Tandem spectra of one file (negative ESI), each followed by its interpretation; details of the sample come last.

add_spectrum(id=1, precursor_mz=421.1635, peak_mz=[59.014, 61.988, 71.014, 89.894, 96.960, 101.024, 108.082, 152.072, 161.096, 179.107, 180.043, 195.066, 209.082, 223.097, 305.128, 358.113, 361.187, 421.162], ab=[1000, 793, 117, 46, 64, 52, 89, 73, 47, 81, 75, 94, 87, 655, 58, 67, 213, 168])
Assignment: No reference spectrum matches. No confident formula. By mass alone: 152.072 C8H10NO2-, 108.082 C7H10N-, 101.024 C4H5O3-, 71.014 C3H3O2-, 59.014 C2H3O2-. Collision energy 27.5.

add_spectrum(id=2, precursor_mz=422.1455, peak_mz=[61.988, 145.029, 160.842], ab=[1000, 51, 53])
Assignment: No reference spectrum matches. Tentative formulas, best first: C20H24NO9-, score 0.90. Collision energy 27.5.

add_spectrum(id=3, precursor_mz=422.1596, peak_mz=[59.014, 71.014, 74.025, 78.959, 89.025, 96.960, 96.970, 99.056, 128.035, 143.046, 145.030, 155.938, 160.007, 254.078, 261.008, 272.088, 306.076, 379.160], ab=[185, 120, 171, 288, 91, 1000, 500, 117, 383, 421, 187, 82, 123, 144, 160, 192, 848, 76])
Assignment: Ion C16H28N3O8S-, likely [M-H]- of C16H29N3O8S; structure open. Confidence 0.84. Collision energy 27.5.
Assigned peaks: m/z 59.014 C2H3O2-; m/z 71.014 C3H3O2-; m/z 74.025 C2H4NO2-; m/z 89.025 C3H5O3-; m/z 96.960 HO4S-; m/z 99.056 C4H7N2O-; m/z 128.035 C5H6NO3-; m/z 143.046 C5H7N2O3-; m/z 145.030 C9H5O2-; m/z 160.007 C5H6NO3S-; m/z 254.078 C10H12N3O5-; m/z 261.008 C9H9O7S-; m/z 272.088 C10H14N3O6-; m/z 306.076 C10H16N3O6S-

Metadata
Organism listed for the study: Pinellia ternata
Mass spectrometer: Q Exactive
Study: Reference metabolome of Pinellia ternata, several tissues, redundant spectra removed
